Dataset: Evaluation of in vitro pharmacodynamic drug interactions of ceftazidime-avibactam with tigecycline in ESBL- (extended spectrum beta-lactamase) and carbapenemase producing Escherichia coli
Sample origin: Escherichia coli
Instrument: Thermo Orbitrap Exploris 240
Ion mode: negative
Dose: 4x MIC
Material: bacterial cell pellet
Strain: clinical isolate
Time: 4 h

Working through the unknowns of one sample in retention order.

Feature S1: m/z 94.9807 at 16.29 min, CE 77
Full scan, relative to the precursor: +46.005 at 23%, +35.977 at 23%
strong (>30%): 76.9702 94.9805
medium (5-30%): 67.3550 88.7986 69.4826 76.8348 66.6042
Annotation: The ion is CH3O3S-. This scan alone may not settle the call. Confidence 0.98.
Peak formulas, by exact mass: 76.9702 = CHO2S- (loss of H2O) | 94.9805 = precursor
Structure candidates for CH4O3S [M-H]-, most likely first: Methanesulfonic acid, CS(=O)(=O)O 0.26 | C=S(=O)(O)O 0.04 | something else 0.70

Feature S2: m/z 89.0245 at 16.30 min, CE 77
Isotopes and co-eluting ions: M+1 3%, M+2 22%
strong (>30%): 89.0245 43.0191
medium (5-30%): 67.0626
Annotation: The ion is C3H5O3-. This scan alone may not settle the call. Confidence 0.98.
Peak formulas, by exact mass: 43.0191 = C2H3O- (loss of CH2O2) | 89.0245 = precursor

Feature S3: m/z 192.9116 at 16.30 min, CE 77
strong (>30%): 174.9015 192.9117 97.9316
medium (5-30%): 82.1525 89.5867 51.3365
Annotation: Likely inorganic or metal-containing ion. This scan alone may not settle the call. Confidence 0.78.

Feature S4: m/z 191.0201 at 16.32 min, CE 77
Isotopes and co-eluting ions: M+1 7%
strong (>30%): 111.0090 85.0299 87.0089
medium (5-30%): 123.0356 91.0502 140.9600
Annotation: Tentatively Citric acid, O=C(O)CC(O)(CC(=O)O)C(=O)O (C6H8O7, [M-H]-). Class: Carboxylic acids and derivatives. Confidence 0.52.
Peak formulas, by exact mass: 85.0299 = C4H5O2- | 87.0089 = C3H3O3- | 111.0090 = C5H3O3- (loss of CH4O4)
Structure candidates for C6H8O7 [M-H]-, most likely first: Citric acid, O=C(O)CC(O)(CC(=O)O)C(=O)O 0.52 | something else 0.48

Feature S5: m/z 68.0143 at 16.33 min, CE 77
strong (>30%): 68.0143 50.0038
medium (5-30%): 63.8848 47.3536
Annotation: Ion C3H2NO-, likely [M-H]- of C3H3NO; structure open. This scan alone may not settle the call. Confidence 0.86.
Peak formulas, by exact mass: 50.0038 = C3N- (loss of H2O) | 68.0143 = precursor

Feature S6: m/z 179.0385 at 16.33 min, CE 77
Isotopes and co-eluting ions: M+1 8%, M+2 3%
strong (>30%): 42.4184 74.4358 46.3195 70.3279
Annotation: Tentative composition C6H11O4S-. This scan alone may not settle the call. Much of the strong signal is not assigned to this ion.

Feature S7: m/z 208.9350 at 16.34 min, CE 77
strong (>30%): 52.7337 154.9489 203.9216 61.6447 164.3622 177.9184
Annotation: Tentative composition C2H6ClO5S2-. This ion alone may not settle the call. Much of the strong signal is not assigned to this ion.

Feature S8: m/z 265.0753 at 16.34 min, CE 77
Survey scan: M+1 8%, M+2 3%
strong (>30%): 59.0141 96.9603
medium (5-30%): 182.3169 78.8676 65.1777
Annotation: Tentative composition C10H17O6S-. This scan alone may not settle the call. Confidence 0.84.
Peak formulas, by exact mass: 59.0141 = C2H3O2- | 96.9603 = HO4S-

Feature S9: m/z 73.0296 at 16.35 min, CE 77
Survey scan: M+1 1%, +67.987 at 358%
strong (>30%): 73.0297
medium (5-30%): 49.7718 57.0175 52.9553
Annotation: The ion is C3H5O2-. This scan alone may not settle the call.

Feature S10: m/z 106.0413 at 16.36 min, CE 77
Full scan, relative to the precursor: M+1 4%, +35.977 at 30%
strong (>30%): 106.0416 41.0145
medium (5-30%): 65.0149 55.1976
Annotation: Ion C5H4N3-, likely [M-H]- of C5H5N3; structure open. Confidence 0.90.
Peak formulas, by exact mass: 65.0149 = C3HN2- (loss of C2H3N) | 106.0416 = precursor
Structure candidates for C5H5N3 [M-H]-, most likely first: 5-ethynyl-1H-imidazol-2-amine, C#Cc1cnc(N)[nH]1 0.10 | CC(CC#N)=NC#N (in silico) 0.04 | something else 0.86

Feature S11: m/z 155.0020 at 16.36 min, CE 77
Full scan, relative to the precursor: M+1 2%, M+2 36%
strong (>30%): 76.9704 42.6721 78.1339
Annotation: The ion is C3H7O5S-. This scan alone may not settle the call. Confidence 0.91.
Peak formulas, by exact mass: 76.9704 = CHO2S- (loss of C2H6O3)

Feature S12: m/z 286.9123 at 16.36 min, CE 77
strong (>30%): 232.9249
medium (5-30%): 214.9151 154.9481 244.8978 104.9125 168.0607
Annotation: Likely inorganic or metal-containing ion. This scan alone may not settle the call. Confidence 0.78.

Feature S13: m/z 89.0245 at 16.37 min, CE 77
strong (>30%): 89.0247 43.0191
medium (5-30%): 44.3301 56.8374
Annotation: The ion is C3H5O3-. This scan alone may not settle the call. Confidence 0.98.
Peak formulas, by exact mass: 43.0191 = C2H3O- (loss of CH2O2) | 89.0247 = precursor

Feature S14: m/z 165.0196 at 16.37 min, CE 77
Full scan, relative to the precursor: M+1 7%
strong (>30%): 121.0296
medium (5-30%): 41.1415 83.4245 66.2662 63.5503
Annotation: Ion C8H5O4-, likely [M-H]- of C8H6O4; structure open. This scan alone may not settle the call. Confidence 0.85.
Peak formulas, by exact mass: 121.0296 = C7H5O2- (loss of CO2)

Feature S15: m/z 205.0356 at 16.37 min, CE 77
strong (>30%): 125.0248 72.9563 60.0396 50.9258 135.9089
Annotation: Ion C7H9O7-, likely [M-H]- of C7H10O7; structure open. Much of the strong signal is not assigned to this ion.

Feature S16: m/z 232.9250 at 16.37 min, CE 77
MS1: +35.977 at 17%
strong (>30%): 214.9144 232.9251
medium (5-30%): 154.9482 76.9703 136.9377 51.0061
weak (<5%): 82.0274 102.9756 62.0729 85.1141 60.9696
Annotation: Likely inorganic or metal-containing ion. Confidence 0.80.

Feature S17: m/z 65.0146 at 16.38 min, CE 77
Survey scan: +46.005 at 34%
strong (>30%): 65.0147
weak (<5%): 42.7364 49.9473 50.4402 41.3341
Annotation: The ion is C3HN2-. This scan alone may not settle the call.

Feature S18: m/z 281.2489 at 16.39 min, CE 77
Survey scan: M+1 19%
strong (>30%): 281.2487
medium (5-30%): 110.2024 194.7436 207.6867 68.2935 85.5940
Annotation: The ion is C18H33O2-. This scan alone may not settle the call.

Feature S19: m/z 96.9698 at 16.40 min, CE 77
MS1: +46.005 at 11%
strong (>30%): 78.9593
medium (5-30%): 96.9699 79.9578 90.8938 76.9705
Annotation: Tentative composition CH2ClO3-. This scan alone may not settle the call. Confidence 0.84.
Peak formulas, by exact mass: 78.9593 = CClO2- (loss of H2O) | 96.9699 = precursor
Structure candidates for CH3ClO3 [M-H]-, most likely first: chloromethanetriol, OC(O)(O)Cl 0.26 | something else 0.74

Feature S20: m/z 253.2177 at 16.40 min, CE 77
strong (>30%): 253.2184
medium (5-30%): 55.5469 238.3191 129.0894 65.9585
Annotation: The ion is C16H29O2-. This scan alone may not settle the call. The spectrum may be mixed.

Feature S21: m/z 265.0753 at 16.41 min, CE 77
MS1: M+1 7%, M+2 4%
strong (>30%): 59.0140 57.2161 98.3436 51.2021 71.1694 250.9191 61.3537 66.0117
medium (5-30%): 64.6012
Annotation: Tentative composition C10H17O6S-. This scan alone may not settle the call. Much of the strong signal is not assigned to this ion.

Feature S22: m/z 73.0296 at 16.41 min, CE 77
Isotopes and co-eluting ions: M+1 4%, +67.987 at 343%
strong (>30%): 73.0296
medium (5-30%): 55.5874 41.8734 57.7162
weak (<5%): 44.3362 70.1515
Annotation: Tentative composition C3H5O2-. This scan alone may not settle the call.
